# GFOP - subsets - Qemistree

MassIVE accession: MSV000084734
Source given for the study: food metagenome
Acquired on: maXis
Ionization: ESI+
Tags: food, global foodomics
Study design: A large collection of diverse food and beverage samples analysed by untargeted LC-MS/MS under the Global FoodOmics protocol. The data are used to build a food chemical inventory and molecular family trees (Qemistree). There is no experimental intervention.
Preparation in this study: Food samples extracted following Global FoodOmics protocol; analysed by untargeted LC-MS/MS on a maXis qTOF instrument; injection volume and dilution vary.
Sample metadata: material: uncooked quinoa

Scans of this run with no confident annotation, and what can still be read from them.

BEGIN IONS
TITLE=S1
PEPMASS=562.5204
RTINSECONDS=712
306.2786 100 C20H36NO+
324.2902 25 C20H38NO2+
307.2872 25
282.2781 7 C18H36NO+
308.2863 6
515.3262 4
263.2381 4
559.3766 4
END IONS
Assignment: Ion formula probably C36H68NO3+.
Candidates, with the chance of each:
2-(hexadecanoylamino)ethyl (9Z,12Z)-octadeca-9,12-dienoate, CCCCCC=CCC=CCCCCCCCC(=O)OCCNC(=O)CCCCCCCCCCCCCCC as [M+H]+, p=8%
1-hexadecanoyl-N-(acetyl)-sphing-4-enine, CCCCCCCCCCCCCC=CC(O)C(COC(=O)CCCCCCCCCCCCCCC)NC(C)=O as [M+H-H2O]+, p=6%
CCCCCC=CCC=CCCCCCCCC(=O)NCCOC(=O)CCCCCCCCCCCCCCC as [M+H]+ (in silico), p=4%
none of these, p=82%

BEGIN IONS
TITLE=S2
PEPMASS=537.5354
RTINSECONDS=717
282.2794 100 C18H36NO+
299.3061 20 C18H39N2O+
283.2820 20
281.2953 14 C18H37N2+
300.3084 4
537.5329 4 precursor
END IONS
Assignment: Tentatively N-[2-(hexadecanoylamino)ethyl]hexadecanamide, CCCCCCCCCCCCCCCC(=O)NCCNC(=O)CCCCCCCCCCCCCCC or a related isomer (C34H68N2O2, [M+H]+). Likely class: Fatty Acyls.
Candidates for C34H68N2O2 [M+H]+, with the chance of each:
N-[2-(hexadecanoylamino)ethyl]hexadecanamide, CCCCCCCCCCCCCCCC(=O)NCCNC(=O)CCCCCCCCCCCCCCC, p=68%
none of these, p=32%

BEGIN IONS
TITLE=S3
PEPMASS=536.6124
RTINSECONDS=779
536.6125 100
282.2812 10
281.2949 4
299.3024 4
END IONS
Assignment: Ion formula probably C37H78N+.

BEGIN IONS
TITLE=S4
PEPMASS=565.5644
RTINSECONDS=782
282.2800 100 C18H36NO+
310.3101 100 C20H40NO+
327.3365 31 C20H43N2O+
299.3063 28 C18H39N2O+
311.3122 22
281.2952 20 C18H37N2+
283.2809 16
309.3266 15 C20H41N2+
565.5690 14 precursor
328.3412 9
300.3107 5
562.3223 4
312.3190 4
563.3776 4
329.3407 3
END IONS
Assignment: Tentatively N-[2-(hexadecanoylamino)ethyl]octadecanamide, CCCCCCCCCCCCCCCCCC(=O)NCCNC(=O)CCCCCCCCCCCCCCC or a related isomer (C36H72N2O2, [M+H]+). Likely class: Fatty Acyls.
Candidates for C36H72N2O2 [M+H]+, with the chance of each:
N-[2-(hexadecanoylamino)ethyl]octadecanamide, CCCCCCCCCCCCCCCCCC(=O)NCCNC(=O)CCCCCCCCCCCCCCC, p=64%
none of these, p=36%

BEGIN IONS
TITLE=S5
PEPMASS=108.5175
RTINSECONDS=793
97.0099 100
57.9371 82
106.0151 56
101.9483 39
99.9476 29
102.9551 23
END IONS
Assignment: Reads as inorganic or metal-containing ion. A better scan would help confirm this.

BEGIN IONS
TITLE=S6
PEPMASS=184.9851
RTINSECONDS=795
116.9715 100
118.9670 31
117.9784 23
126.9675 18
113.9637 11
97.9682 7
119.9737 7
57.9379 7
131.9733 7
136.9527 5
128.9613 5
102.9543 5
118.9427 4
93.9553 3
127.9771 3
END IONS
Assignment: Reads as inorganic or metal-containing ion.

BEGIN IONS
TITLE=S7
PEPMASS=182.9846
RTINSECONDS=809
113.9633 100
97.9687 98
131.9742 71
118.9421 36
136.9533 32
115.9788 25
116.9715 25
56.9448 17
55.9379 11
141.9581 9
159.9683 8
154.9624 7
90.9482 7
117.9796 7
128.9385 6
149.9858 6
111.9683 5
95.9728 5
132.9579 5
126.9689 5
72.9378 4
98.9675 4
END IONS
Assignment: Reads as inorganic or metal-containing ion.
